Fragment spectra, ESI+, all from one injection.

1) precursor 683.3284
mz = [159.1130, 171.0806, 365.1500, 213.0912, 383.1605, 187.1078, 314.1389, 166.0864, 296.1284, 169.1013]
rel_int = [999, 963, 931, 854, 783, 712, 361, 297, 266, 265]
Low-mass fragments fit 169.1013 C13H13+, 166.0864 C9H12NO2+, 159.1130 C7H15N2O2+. Candidate ion formulas, none certain: C35H47N4O10+, score 0.09. RT = 4.9 min

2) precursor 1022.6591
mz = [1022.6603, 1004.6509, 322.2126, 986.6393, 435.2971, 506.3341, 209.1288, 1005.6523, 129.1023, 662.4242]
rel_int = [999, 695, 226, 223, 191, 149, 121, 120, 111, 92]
Mass differences fit H2O to 1004.6509, 2 H2O to 986.6393. Low-mass fragments fit 129.1023 C6H13N2O+. RT = 4.9 min

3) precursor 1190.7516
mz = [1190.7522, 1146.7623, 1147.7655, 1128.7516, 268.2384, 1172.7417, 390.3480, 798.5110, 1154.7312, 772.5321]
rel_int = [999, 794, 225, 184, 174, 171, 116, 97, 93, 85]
Mass differences fit H2O to 1172.7417, 2 H2O to 1154.7312, CO2 to 1146.7623. RT = 4.9 min

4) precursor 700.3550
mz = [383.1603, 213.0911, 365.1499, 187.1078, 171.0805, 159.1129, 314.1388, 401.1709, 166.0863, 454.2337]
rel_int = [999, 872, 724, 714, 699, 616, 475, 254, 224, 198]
Low-mass fragments fit 166.0863 C9H12NO2+, 159.1129 C7H15N2O2+. RT = 4.9 min

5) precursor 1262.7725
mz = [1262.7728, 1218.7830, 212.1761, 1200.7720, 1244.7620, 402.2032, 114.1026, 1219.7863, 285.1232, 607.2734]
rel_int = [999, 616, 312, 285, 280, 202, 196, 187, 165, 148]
Mass differences fit H2O to 1244.7620, CO2 to 1218.7830. Low-mass fragments fit 114.1026 C5H12N3+. RT = 5.0 min

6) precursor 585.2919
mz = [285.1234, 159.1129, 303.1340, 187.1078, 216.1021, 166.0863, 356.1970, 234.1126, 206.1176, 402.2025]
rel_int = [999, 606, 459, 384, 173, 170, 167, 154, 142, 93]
Fragments: 285.1234 C16H17N2O3+, 159.1129 C7H15N2O2+. Likely formula C30H40N4O8 ([M+H]+, ion C30H41N4O8+). (p = 0.90). RT = 5.0 min

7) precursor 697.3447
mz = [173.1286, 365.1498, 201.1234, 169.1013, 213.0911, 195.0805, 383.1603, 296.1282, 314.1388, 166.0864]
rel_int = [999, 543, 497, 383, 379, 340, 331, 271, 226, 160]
Ion formula probably C37H45N8O6+. This ion alone may not settle the call. (p = 0.51). RT = 5.0 min

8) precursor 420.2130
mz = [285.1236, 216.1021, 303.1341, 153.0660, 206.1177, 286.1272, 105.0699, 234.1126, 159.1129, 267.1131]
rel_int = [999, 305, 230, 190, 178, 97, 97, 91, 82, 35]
Peaks explained: 303.1341 C16H19N2O4+, 285.1236 C16H17N2O3+, 216.1021 C13H14NO2+, 153.0660 C7H9N2O2+. Likely formula C21H29N3O6 ([M+H]+, ion C21H30N3O6+). (p = 0.84). RT = 5.0 min

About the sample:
Species: Streptomyces sp.
Mass spectrometer: Q Exactive
Preparation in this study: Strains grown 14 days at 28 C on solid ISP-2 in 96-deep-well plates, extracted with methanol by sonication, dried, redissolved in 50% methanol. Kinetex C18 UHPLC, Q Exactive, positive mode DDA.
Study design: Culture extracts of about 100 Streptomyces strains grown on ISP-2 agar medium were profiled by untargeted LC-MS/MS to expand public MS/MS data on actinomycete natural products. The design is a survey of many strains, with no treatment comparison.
Run details: medium: ISP-2 agar; method: C18 reversed phase, positive mode DDA, Q Exactive; material: culture extract; extract: methanol; time: 14 days
Title: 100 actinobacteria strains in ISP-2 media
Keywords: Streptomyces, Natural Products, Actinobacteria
